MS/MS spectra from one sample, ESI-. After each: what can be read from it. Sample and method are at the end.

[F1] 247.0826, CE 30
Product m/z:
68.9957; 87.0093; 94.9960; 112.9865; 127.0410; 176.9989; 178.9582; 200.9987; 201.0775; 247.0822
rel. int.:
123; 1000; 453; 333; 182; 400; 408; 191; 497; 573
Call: Tentative composition C10H15O7-. RT = 17 s

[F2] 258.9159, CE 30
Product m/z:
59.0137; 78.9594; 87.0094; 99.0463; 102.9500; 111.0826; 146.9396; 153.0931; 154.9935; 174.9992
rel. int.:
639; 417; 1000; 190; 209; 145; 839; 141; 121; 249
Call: Formula: undetermined. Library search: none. The spectrum may be mixed. RT = 26 s

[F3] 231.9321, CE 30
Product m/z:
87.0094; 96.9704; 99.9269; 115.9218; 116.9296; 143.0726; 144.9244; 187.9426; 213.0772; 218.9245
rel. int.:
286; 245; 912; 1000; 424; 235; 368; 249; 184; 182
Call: Reads as inorganic or metal-containing ion. RT = 32 s

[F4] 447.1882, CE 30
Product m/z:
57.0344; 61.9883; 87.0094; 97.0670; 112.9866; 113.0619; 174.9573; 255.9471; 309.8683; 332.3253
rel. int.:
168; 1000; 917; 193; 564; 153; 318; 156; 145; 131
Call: By mass alone: 87.0094 C3H3O3-, 57.0344 C3H5O-. Formula: undetermined. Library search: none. The spectrum may be mixed. RT = 41 s

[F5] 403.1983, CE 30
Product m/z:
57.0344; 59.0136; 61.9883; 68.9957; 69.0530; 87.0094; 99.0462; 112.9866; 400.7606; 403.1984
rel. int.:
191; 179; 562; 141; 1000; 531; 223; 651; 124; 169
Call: Tentative composition C19H31O9-. This spectrum alone may not be enough to confirm it. Much of the strong signal is not assigned to this ion. RT = 47 s

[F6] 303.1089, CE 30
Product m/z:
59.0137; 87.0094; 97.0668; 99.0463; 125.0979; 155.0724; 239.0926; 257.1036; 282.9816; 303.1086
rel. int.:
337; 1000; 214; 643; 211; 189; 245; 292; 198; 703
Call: Tentative composition C13H19O8-. RT = 63 s.
Peaks: 59.0137: C2H3O2-; 87.0094: C3H3O3-; 97.0668: C6H9O-; 125.0979: C8H13O-; 155.0724: C8H11O3-; 239.0926: C12H15O5-; 257.1036: C12H17O6-; 303.1086: C13H19O8- precursor

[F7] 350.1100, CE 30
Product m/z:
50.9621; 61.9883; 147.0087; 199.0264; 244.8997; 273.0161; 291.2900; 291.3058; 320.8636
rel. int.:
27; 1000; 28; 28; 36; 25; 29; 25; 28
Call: Candidate ion formulas, none certain: C13H20NO10-, score 0.50; C14H24NO5S2-, score 0.08. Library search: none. RT = 74 s

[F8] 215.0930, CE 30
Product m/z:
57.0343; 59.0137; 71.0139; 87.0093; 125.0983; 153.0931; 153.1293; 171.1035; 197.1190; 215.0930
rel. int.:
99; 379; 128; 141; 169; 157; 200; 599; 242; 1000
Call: Tentative composition C10H15O5-. The spectrum may be mixed. RT = 76 s.
Peaks: 57.0343: C3H5O-; 59.0137: C2H3O2-; 71.0139: C3H3O2-; 87.0093: C3H3O3-; 125.0983: C8H13O-; 153.0931: C9H13O2-; 171.1035: C9H15O3-; 215.0930: C10H15O5- precursor

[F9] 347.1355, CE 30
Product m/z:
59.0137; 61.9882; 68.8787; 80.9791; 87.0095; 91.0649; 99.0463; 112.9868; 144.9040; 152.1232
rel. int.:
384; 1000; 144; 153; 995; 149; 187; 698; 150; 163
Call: By mass alone: 87.0095 C3H3O3-, 59.0137 C2H3O2-. Formula: undetermined. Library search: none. RT = 85 s

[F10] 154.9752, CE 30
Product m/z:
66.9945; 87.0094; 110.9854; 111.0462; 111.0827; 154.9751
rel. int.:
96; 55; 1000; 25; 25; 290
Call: Losses from the precursor: CO2 to 110.9854. By mass alone: 87.0094 C3H3O3-. Candidate ion formulas, none certain: C3H4ClO5-, score 0.28. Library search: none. RT = 94 s

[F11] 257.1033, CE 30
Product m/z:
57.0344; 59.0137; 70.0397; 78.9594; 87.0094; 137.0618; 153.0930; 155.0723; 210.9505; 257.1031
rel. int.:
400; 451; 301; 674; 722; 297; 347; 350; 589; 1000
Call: Tentative composition C12H17O6-. This ion alone may not settle the call. RT = 94 s.
Peaks: 57.0344: C3H5O-; 59.0137: C2H3O2-; 87.0094: C3H3O3-; 137.0618: C8H9O2-; 153.0930: C9H13O2-; 155.0723: C8H11O3-; 257.1031: C12H17O6- precursor

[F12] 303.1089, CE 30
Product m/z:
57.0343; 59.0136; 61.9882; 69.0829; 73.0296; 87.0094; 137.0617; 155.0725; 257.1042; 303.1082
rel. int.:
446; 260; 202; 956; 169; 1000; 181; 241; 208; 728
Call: Tentative composition C13H19O8-. RT = 99 s.
Peaks: 57.0343: C3H5O-; 59.0136: C2H3O2-; 73.0296: C3H5O2-; 87.0094: C3H3O3-; 137.0617: C8H9O2-; 155.0725: C8H11O3-; 257.1042: C12H17O6-; 303.1082: C13H19O8- precursor

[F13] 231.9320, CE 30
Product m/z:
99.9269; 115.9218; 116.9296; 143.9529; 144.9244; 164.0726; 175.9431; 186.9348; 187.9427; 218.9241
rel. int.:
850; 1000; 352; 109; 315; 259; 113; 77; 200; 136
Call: Reads as inorganic or metal-containing ion. RT = 108 s

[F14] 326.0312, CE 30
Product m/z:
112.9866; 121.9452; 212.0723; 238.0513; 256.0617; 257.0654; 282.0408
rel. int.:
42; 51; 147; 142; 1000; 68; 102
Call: Losses from the precursor: CO2 to 282.0408. Candidate ion formulas, none certain: C14H10F2NO4S-, score 0.28. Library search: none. RT = 108 s

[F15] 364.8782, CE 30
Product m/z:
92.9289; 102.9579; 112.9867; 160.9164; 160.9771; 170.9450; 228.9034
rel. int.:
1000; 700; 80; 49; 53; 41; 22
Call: Reads as inorganic or metal-containing ion. RT = 111 s

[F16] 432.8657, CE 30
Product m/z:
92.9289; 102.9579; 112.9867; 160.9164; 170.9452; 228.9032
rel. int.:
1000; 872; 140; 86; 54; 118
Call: Reads as inorganic or metal-containing ion. RT = 112 s

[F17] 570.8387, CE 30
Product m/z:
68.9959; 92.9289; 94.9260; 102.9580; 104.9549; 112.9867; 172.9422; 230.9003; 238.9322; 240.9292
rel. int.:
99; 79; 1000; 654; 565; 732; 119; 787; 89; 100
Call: Reads as inorganic or metal-containing ion. RT = 114 s

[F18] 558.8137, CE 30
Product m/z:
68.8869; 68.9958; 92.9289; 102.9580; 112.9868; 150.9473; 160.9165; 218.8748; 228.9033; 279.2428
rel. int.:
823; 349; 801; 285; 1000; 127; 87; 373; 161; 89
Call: Reads as inorganic or metal-containing ion. RT = 115 s

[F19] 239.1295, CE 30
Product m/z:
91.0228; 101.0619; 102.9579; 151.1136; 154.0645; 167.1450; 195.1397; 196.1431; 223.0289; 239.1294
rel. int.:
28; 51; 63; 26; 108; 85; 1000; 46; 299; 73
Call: Tentative composition C13H19O4-. This ion alone may not settle the call. RT = 132 s.
Peaks: 101.0619: C5H9O2-; 154.0645: C8H10O3-•; 167.1450: C11H19O-; 195.1397: C12H19O2-; 239.1294: C13H19O4- precursor

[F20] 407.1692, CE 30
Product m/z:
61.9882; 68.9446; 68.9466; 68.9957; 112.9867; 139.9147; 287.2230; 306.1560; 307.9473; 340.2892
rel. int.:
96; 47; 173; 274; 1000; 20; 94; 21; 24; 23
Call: Composition C19H26F3O6-; not identified further. This ion alone may not settle the call. RT = 136 s

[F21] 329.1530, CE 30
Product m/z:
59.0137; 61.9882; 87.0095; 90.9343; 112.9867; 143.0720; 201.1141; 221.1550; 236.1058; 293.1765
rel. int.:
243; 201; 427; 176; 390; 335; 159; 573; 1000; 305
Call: Tentative composition C17H26ClO4-. The spectrum may be mixed. RT = 136 s.
Peaks: 59.0137: C2H3O2-; 87.0095: C3H3O3-; 143.0720: C7H11O3-; 201.1141: C10H17O4-; 221.1550: C14H21O2-; 293.1765: C17H25O4-

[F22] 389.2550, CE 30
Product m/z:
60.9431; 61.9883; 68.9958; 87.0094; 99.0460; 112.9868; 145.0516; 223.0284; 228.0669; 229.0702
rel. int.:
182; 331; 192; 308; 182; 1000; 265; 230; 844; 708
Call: Tentative composition C20H37O7-. This ion alone may not settle the call. RT = 141 s

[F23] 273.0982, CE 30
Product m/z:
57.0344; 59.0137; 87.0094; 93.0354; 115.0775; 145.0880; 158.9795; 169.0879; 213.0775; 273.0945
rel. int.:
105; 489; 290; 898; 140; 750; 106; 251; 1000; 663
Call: Losses from the precursor: C2H4O2 to 213.0775, C6H12O6 to 93.0354. By mass alone: 169.0879 C9H13O3-, 87.0094 C3H3O3-, 59.0137 C2H3O2-, 57.0344 C3H5O-. Formula: undetermined. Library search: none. The spectrum may be mixed. RT = 141 s

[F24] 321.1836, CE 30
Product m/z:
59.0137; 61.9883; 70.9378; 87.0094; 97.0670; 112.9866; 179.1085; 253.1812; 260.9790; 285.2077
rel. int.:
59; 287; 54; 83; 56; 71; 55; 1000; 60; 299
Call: Losses from the precursor: HCl to 285.2077. By mass alone: 87.0094 C3H3O3-, 59.0137 C2H3O2-. Candidate ion formulas, none certain: C15H30O5P-, score 0.11. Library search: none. RT = 144 s

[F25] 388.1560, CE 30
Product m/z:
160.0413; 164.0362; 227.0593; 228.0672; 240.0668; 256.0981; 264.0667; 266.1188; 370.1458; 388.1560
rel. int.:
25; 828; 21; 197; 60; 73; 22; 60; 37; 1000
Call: Likely formula C24H23NO4 ([M-H]-, ion C24H22NO4-). RT = 148 s.
Peaks: 164.0362: C8H6NO3-; 228.0672: C13H10NO3-; 240.0668: C14H10NO3-; 256.0981: C15H14NO3-; 266.1188: C17H16NO2-; 370.1458: C24H20NO3-; 388.1560: C24H22NO4- precursor

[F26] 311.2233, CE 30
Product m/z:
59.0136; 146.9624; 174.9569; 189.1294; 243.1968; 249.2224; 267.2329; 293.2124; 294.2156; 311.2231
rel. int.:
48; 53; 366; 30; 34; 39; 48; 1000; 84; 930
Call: Tentative composition C18H31O4-. RT = 148 s.
Peaks: 59.0136: C2H3O2-; 267.2329: C17H31O2-; 293.2124: C18H29O3-; 311.2231: C18H31O4- precursor

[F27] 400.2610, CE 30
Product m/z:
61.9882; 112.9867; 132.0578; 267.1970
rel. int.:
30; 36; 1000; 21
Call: Candidate ion formulas, none certain: C23H34N3O3-, score 0.22; C21H39NO4P-, score 0.21. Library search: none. RT = 148 s

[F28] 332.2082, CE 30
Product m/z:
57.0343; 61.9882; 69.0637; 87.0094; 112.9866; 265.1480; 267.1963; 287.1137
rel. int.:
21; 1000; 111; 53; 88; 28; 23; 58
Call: Tentative composition C16H30NO6-. RT = 159 s.
Peaks: 87.0094: C3H3O3-

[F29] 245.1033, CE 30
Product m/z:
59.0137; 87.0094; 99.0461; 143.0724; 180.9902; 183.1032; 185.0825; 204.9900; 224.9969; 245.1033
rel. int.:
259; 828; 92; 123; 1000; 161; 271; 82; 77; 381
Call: Composition C11H17O6-; not identified further. This ion alone may not settle the call. The spectrum may be mixed. RT = 164 s.
Peaks: 59.0137: C2H3O2-; 87.0094: C3H3O3-; 99.0461: C5H7O2-; 143.0724: C7H11O3-; 183.1032: C10H15O3-; 185.0825: C9H13O4-; 245.1033: C11H17O6- precursor

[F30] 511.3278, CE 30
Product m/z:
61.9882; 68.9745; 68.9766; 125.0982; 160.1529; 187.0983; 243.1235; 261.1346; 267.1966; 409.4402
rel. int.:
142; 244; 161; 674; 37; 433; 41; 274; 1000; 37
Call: Tentative composition C28H47O8-. RT = 164 s.
Peaks: 125.0982: C8H13O-; 187.0983: C9H15O4-; 243.1235: C12H19O5-; 261.1346: C12H21O6-; 267.1966: C16H27O3-

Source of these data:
Source: Homo sapiens
Mass spectrometer: Thermo Q Exactive Orbitrap
Study design: Untargeted lipidomics of MiaPaCa-2 pancreatic cancer cells compared between control and cystine limitation stress adapted (CLSA) cells. The study asks how chronic cystine limitation reprograms lipid metabolism.
Preparation in this study: Cells scraped, lipids extracted with methanol/MTBE/water, upper phase dried; reversed-phase C18 LC on Thermo Q Exactive Orbitrap with positive/negative polarity switching.
Extract: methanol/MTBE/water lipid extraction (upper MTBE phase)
Material: pancreatic cancer cells
Strain: MiaPaCa-2
Sample: chromatography: Reversed phase; Cadenza CD-C18 HPLC column (3.0 μm) 2.0 mm i.d. x 150 mm length (Imtakt, CD025)
Project: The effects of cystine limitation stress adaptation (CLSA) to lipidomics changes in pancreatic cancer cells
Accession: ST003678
